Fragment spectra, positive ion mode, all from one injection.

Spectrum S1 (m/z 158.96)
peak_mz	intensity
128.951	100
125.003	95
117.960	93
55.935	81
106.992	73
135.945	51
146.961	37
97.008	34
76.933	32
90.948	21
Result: Reads as calcium adduct ion (CaC4H2NO2Na+). Estimated probability 0.69. It comes off at 4.9 min.

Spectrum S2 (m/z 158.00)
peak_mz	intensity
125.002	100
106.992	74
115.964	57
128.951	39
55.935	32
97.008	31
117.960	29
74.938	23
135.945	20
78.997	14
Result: Likely inorganic or metal-containing ion. Estimated probability 0.80. It comes off at 4.9 min.

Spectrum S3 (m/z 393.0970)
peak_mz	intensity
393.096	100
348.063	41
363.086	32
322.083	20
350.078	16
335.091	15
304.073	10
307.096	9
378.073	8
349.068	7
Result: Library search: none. No confident formula. It comes off at 4.9 min.

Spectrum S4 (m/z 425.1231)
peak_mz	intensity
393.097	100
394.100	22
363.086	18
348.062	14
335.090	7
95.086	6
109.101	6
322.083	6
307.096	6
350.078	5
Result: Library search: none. No confident formula. Fragments with one fitting formula: 109.101 C8H13+, 95.086 C7H11+. It comes off at 4.9 min.

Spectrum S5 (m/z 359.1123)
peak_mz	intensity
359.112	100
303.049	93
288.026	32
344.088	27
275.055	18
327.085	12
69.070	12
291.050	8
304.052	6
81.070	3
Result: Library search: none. No confident formula. Fragments with one fitting formula: 69.070 C5H9+. It comes off at 4.9 min.

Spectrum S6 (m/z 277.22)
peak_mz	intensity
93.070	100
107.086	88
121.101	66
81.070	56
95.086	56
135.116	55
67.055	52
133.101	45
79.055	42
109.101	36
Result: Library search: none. No confident formula. Fragments with one fitting formula: 67.055 C5H7+. It comes off at 4.9 min.

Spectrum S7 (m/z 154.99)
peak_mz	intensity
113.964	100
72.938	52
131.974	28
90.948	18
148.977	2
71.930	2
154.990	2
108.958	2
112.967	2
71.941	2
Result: Likely inorganic or metal-containing ion. Estimated probability 0.80. It comes off at 4.9 min.

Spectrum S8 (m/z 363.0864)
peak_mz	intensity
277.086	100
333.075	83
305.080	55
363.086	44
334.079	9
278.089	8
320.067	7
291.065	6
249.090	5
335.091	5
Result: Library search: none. No confident formula. It comes off at 4.9 min.

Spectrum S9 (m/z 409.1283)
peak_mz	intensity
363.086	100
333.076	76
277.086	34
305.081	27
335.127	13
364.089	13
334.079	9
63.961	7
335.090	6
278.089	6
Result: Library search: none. No confident formula. It comes off at 5.0 min.

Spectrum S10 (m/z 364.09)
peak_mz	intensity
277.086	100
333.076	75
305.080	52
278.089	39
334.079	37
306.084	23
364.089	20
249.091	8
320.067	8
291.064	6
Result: The ion is C21H15O6+. The selected precursor is its M+1 isotope peak. Estimated probability 0.94. It comes off at 5.0 min.

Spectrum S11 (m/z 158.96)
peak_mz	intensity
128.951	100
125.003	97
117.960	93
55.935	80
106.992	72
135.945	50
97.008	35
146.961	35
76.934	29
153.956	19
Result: Reads as calcium adduct ion (CaC4H2NO2Na+). Estimated probability 0.69. It comes off at 5.0 min.

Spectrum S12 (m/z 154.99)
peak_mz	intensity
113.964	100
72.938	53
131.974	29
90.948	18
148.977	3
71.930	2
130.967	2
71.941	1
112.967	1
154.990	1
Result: Likely inorganic or metal-containing ion. Estimated probability 0.80. It comes off at 5.0 min.

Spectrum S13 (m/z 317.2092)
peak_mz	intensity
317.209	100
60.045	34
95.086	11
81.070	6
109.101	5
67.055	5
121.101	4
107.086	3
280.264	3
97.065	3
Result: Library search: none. No confident formula. Fragments with one fitting formula: 109.101 C8H13+, 107.086 C8H11+, 97.065 C6H9O+, 95.086 C7H11+, 81.070 C6H9+, 67.055 C5H7+. It comes off at 5.0 min.

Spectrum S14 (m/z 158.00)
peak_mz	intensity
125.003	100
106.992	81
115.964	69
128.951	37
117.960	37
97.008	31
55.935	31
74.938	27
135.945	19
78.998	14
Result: Likely inorganic or metal-containing ion. A better scan would help confirm this. Estimated probability 0.78. It comes off at 5.0 min.

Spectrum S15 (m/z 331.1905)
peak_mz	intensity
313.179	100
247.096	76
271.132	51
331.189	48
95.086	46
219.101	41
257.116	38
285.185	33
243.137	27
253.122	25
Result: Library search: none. No confident formula. Fragments with one fitting formula: 95.086 C7H11+. It comes off at 5.0 min.

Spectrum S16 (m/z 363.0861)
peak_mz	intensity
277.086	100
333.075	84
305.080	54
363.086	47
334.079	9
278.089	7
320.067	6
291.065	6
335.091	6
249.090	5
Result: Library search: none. No confident formula. It comes off at 5.0 min.

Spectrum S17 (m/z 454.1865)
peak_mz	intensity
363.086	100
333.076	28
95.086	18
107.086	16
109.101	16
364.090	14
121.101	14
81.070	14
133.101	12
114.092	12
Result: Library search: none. No confident formula. Fragments with one fitting formula: 114.092 C6H12NO+, 109.101 C8H13+, 107.086 C8H11+, 95.086 C7H11+, 81.070 C6H9+. It comes off at 5.0 min.

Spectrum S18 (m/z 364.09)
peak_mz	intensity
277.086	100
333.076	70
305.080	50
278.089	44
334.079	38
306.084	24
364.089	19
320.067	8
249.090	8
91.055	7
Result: The ion is C21H15O6+. The selected precursor is its M+1 isotope peak. Estimated probability 0.94. It comes off at 5.0 min.

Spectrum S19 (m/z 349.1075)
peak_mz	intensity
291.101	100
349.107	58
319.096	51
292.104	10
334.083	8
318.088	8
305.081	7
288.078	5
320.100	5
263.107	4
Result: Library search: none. No confident formula. It comes off at 5.0 min.

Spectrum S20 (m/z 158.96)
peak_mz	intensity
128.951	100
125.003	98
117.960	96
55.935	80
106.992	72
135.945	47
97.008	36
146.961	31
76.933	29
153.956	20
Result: Reads as calcium adduct ion (CaC4H2NO2Na+). Estimated probability 0.69. It comes off at 5.0 min.

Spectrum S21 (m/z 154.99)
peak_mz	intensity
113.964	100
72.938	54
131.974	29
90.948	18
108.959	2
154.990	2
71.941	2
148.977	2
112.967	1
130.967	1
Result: Likely inorganic or metal-containing ion. Estimated probability 0.80. It comes off at 5.0 min.

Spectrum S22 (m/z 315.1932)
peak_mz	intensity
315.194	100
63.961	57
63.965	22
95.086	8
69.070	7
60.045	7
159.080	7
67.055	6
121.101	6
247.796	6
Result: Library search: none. No confident formula. Fragments with one fitting formula: 95.086 C7H11+, 69.070 C5H9+, 67.055 C5H7+, 60.045 C2H6NO+. It comes off at 5.1 min.

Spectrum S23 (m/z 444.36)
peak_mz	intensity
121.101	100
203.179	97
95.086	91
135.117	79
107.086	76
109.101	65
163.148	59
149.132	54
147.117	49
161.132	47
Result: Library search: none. No confident formula. Fragments with one fitting formula: 163.148 C12H19+, 161.132 C12H17+, 149.132 C11H17+, 147.117 C11H15+, 135.117 C10H15+, 109.101 C8H13+, 107.086 C8H11+, 95.086 C7H11+. It comes off at 5.1 min.

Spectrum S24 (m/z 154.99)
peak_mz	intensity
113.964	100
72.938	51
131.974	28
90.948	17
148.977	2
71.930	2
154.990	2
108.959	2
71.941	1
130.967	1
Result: Likely inorganic or metal-containing ion. Estimated probability 0.80. It comes off at 5.1 min.

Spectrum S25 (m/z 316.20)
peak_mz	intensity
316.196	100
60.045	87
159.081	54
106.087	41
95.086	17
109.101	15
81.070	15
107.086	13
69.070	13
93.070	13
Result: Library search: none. No confident formula. Fragments with one fitting formula: 109.101 C8H13+, 107.086 C8H11+, 106.087 C4H12NO2+, 95.086 C7H11+, 93.070 C7H9+, 81.070 C6H9+, 69.070 C5H9+, 60.045 C2H6NO+. It comes off at 5.1 min.

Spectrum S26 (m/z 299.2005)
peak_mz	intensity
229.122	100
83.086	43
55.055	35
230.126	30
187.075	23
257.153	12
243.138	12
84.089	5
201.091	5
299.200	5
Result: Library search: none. No confident formula. Fragments with one fitting formula: 83.086 C6H11+. It comes off at 5.1 min.

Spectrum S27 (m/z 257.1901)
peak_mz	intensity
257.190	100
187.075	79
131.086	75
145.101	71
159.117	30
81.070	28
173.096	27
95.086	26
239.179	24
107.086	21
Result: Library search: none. No confident formula. Fragments with one fitting formula: 159.117 C12H15+, 145.101 C11H13+, 131.086 C10H11+, 107.086 C8H11+, 95.086 C7H11+, 81.070 C6H9+. It comes off at 5.1 min.

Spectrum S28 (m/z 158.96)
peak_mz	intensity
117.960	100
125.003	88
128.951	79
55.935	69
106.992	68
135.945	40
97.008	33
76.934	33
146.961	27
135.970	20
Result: Reads as calcium adduct ion (CaC4H2NO2Na+). Estimated probability 0.69. It comes off at 5.1 min.

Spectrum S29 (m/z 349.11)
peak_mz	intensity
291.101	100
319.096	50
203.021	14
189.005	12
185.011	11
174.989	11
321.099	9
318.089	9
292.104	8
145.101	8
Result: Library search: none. No confident formula. It comes off at 5.1 min.

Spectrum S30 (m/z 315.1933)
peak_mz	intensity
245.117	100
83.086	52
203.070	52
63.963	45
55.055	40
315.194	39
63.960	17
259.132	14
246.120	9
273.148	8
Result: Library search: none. No confident formula. Fragments with one fitting formula: 83.086 C6H11+, 55.055 C4H7+. It comes off at 5.2 min.

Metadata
Source: Euphorbiaceae
Instrument: Q-Exactive Plus
Preparation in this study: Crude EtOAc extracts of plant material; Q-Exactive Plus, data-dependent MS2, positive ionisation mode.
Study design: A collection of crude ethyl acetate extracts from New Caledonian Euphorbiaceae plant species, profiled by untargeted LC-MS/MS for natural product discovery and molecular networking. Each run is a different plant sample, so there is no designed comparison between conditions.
Sample: material: plant crude extract; method: Q-Exactive Plus, ddMS2, positive mode; extract: ethyl acetate; setting: New Caledonia
Dataset: New Caledonian Euphorbiaceae part1
